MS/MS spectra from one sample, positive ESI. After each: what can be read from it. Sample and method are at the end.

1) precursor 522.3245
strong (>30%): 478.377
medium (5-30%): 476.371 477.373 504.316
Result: Ion formula C29H48NO5S+; adduct and structure open. This scan alone may not settle the call. Some main peaks are unassigned, so the spectrum may be mixed. RT 7.4 min.

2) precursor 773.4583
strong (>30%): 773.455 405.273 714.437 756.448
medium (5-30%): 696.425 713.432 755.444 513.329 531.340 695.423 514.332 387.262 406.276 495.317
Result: Mass differences fit H2O to 755.444. Formula: undetermined. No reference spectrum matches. RT 7.5 min.

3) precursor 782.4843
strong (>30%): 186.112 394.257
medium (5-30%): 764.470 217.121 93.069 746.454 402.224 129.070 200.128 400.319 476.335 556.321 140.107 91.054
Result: Mass differences fit H2O to 764.470. Low-mass fragments fit 140.107 C8H14NO+, 129.070 C10H9+, 93.069 C7H9+, 91.054 C7H7+. Formula: undetermined. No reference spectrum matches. RT 7.5 min.

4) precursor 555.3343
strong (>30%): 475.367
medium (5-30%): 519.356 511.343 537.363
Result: Mass differences fit HCl to 519.356, CO2 to 511.343. Ranked ion formulas (unconfirmed): C33H48ClN2O3+ (85% of fragment height). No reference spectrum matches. RT 7.6 min.

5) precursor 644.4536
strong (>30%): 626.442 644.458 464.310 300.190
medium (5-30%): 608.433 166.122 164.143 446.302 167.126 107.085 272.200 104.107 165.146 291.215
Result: Mass differences fit H2O to 626.442. Low-mass fragments fit 166.122 C10H16NO+, 164.143 C11H18N+, 107.085 C8H11+, 104.107 C5H14NO+. Formula: undetermined. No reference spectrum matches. RT 7.6 min.

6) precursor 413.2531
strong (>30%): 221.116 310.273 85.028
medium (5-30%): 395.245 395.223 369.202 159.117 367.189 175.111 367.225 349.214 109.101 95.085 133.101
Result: Best ion formula, uncertain: C22H37O7+. RT 7.7 min.
Assigned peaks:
- 221.116 C13H17O3+
- 175.111 C12H15O+
- 159.117 C12H15+
- 133.101 C10H13+
- 109.101 C8H13+
- 95.085 C7H11+
- 85.028 C4H5O2+
Possible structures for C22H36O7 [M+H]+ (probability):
- CCC1(C)CC(=O)C2(O)C(C)(O1)C(OC(C)=O)C(O)C1C(C)(C)CCC(O)C12C, p=0.14
- none of these, p=0.86

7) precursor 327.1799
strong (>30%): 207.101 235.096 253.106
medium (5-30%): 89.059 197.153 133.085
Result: Ion C17H27O6+, likely [M+H]+ of C17H26O6; structure open. RT 7.7 min.
Assigned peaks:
- 253.106 C13H17O5+ loss of C4H10O
- 207.101 C12H15O3+
- 197.153 C12H21O2+
- 133.085 C6H13O3+
- 89.059 C4H9O2+

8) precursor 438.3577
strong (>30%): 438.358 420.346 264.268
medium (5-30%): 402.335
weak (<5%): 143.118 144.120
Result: Mass differences fit H2O to 420.346. Ranked ion formulas (unconfirmed): C26H48NO4+ (48% of fragment height). The first would be C26H47NO4 as [M+H]+. Assuming C26H48NO4+: main product ions: 420.346 C26H46NO3+, 402.335 C26H44NO2+, 264.268 C18H34N+. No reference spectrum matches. RT 8.1 min.

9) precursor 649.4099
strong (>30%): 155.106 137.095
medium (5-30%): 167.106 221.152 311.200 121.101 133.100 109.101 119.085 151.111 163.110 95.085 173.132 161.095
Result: Best ion formula, uncertain: C40H57O7+. RT 8.1 min.
Assigned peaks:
- 311.200 C21H27O2+
- 173.132 C13H17+
- 167.106 C10H15O2+
- 163.110 C11H15O+
- 161.095 C11H13O+
- 155.106 C9H15O2+
- 151.111 C10H15O+
- 137.095 C9H13O+
- 133.100 C10H13+
- 121.101 C9H13+
- 119.085 C9H11+
- 109.101 C8H13+
- 95.085 C7H11+

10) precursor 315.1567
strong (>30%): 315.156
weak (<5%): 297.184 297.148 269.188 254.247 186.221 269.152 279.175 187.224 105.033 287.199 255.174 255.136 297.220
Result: Ion formula C17H24NaO4+; adduct and structure open. Another ion of the same compound would help confirm this. RT 8.2 min.

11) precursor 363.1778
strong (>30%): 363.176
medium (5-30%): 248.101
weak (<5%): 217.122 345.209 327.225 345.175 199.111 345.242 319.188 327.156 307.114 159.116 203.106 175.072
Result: Best ion formula, uncertain: C18H28NaO6+. RT 8.2 min.
Assigned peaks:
- 363.176 C18H28NaO6+ precursor
- 307.114 C14H20NaO6+ loss of C4H8
- 248.101 C12H17NaO4+•
- 217.122 C14H17O2+
- 203.106 C13H15O2+
- 199.111 C14H15O+
- 175.072 C9H12NaO2+
- 159.116 C12H15+

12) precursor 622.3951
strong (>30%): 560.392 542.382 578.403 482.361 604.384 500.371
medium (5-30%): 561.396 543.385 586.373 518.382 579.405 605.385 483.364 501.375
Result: Best ion formula, uncertain: C34H56NO9+. RT 8.4 min.
Assigned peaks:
- 604.384 C34H54NO8+ loss of H2O
- 586.373 C34H52NO7+ loss of 2 H2O
- 578.403 C33H56NO7+ loss of CO2
- 560.392 C33H54NO6+ loss of CH2O3
- 542.382 C33H52NO5+ loss of CH4O4
- 518.382 C31H52NO5+
- 500.371 C31H50NO4+
- 482.361 C31H48NO3+

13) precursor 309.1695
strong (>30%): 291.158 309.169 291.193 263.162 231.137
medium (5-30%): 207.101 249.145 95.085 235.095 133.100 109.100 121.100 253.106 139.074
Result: Ion C17H25O5+, likely [M+H]+ of C17H24O5; structure open. RT 8.4 min.
Assigned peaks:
- 309.169 C17H25O5+ precursor
- 291.158 C17H23O4+ loss of H2O
- 253.106 C13H17O5+ loss of C4H8
- 235.095 C13H15O4+ loss of C4H10O
- 231.137 C15H19O2+ loss of C2H6O3
- 207.101 C12H15O3+
- 139.074 C8H11O2+
- 133.100 C10H13+
- 121.100 C9H13+
- 109.100 C8H13+
- 95.085 C7H11+

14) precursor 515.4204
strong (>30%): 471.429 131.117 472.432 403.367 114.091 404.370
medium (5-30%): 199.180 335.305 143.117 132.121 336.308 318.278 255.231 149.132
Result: Ion C32H55N2O3+, likely [M+H]+ of C32H54N2O3; structure open. Likely class: Prenol lipids. RT 8.8 min.
Assigned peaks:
- 471.429 C31H55N2O+ loss of CO2
- 403.367 C26H47N2O+
- 335.305 C21H39N2O+
- 318.278 C21H36NO+
- 255.231 C16H31O2+
- 199.180 C11H23N2O+
- 149.132 C11H17+
- 143.117 C7H15N2O+
- 131.117 C6H15N2O+
- 114.091 C6H12NO+

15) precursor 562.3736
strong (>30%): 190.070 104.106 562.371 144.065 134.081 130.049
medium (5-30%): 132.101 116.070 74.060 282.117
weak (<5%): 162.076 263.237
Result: Tentatively LDGCC 22:6, CCC=CCC=CCC=CCC=CCC=CCC=CCCC(=O)OCC(O)COC(OCC[N+](C)(C)C)C(=O)[O-] or a related isomer (C32H51NO7, [M+H]+). This scan alone may not settle the call. RT 9.0 min.
Assigned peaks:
- 562.371 C32H52NO7+ precursor
- 263.237 C18H31O+
- 190.070 C7H12NO5+
- 162.076 C6H12NO4+
- 144.065 C6H10NO3+
- 134.081 C5H12NO3+
- 132.101 C6H14NO2+
- 130.049 C5H8NO3+
- 116.070 C5H10NO2+
- 104.106 C5H14NO+
- 74.060 C3H8NO+
Possible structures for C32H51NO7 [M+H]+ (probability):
- LDGCC 22:6, CCC=CCC=CCC=CCC=CCC=CCC=CCCC(=O)OCC(O)COC(OCC[N+](C)(C)C)C(=O)[O-], p=0.62
- none of these, p=0.38

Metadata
Source given for the study: environmental samples
Mass spectrometer: LTQ Orbitrap Elite
This injection: latitude and longitude as deposited: 32.87 N, 117.26 W; method: LC-MS/MS positive mode, LTQ Orbitrap Elite; setting: surf zone; material: seawater or river water; extract: PPL solid-phase extraction
Title: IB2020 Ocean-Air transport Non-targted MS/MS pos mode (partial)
